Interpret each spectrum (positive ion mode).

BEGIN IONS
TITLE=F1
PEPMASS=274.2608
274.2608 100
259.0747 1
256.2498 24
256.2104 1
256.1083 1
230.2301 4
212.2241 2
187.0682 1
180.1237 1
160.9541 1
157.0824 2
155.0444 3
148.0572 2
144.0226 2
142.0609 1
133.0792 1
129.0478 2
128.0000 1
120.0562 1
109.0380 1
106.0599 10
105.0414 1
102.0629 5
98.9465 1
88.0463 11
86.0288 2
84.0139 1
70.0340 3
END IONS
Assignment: Mass differences fit H2O to 256.2498. Formula: undetermined. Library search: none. RT 255 s.

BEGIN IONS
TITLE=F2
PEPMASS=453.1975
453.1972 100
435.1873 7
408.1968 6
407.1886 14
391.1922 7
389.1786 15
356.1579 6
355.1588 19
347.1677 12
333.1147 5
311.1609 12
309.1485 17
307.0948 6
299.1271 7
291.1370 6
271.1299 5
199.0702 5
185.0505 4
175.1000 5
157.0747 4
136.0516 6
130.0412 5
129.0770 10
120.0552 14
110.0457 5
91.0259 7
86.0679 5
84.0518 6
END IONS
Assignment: Mass differences fit H2O to 435.1873. Low-mass fragments fit 120.0552 C6H6N3+. Formula: undetermined. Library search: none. RT 216 s.

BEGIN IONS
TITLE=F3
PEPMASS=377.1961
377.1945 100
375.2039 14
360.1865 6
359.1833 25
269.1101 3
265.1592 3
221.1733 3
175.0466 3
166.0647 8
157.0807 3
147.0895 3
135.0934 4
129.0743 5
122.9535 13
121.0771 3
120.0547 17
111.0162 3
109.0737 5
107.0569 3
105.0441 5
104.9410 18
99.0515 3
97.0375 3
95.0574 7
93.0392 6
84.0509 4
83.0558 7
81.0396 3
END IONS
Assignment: Low-mass fragments fit 105.0441 C6H5N2+. Formula: undetermined. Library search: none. RT 255 s.

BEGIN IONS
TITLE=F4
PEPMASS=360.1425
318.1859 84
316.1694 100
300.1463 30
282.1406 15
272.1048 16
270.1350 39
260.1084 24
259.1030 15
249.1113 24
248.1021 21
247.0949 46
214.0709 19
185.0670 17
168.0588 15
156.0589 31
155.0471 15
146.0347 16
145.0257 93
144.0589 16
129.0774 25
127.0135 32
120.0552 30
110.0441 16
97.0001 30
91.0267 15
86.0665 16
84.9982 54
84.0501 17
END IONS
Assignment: Low-mass fragments fit 120.0552 C6H6N3+. Formula: undetermined. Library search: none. RT 234 s.

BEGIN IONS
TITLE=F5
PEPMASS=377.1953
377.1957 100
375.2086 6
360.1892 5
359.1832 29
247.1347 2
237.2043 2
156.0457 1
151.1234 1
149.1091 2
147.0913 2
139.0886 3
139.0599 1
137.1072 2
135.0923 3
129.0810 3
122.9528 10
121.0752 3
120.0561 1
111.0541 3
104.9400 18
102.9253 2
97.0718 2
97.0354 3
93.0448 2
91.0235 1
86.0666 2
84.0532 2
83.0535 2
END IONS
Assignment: Mass differences fit H2O to 359.1832. Low-mass fragments fit 147.0913 C9H11N2+, 137.1072 C8H13N2+, 121.0752 C7H9N2+, 93.0448 C5H5N2+. Formula: undetermined. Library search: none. RT 253 s.

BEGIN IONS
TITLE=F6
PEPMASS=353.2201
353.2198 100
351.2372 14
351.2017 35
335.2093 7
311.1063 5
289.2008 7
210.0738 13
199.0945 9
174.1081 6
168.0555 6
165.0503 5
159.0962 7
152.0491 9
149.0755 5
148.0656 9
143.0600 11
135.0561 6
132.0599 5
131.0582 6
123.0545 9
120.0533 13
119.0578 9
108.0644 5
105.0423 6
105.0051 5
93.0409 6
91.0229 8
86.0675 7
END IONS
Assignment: Mass differences fit H2O to 335.2093. Low-mass fragments fit 143.0600 C9H7N2+. Formula: undetermined. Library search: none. RT 245 s.

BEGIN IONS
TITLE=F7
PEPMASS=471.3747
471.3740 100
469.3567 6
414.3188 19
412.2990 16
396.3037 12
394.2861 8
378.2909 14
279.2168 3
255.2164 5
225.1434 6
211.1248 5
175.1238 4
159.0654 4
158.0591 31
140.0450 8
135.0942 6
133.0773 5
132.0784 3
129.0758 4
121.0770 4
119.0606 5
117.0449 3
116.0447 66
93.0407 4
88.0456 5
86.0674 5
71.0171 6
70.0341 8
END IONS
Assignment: Mass differences fit C3H9N to 412.2990. Low-mass fragments fit 140.0450 C5H6N3O2+, 119.0606 C7H7N2+, 117.0449 C7H5N2+. Formula: undetermined. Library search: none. RT 250 s.

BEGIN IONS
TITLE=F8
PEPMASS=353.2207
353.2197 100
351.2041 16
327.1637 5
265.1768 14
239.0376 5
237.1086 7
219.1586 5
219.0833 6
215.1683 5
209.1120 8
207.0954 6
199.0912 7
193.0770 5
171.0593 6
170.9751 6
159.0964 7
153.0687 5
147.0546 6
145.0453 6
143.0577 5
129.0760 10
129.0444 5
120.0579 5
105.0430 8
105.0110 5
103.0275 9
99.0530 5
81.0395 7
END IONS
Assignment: Low-mass fragments fit 129.0444 C8H5N2+. Formula: undetermined. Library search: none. RT 242 s.

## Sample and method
Acquired on: impact HD
Extract: 50% methanol in water
Run type: medium control
Method: C18 reversed phase, positive ESI, Q-TOF (impact HD)
Medium: ISP2 agar
Project: Amycolatopsis sp AA4 - small dataset
MassIVE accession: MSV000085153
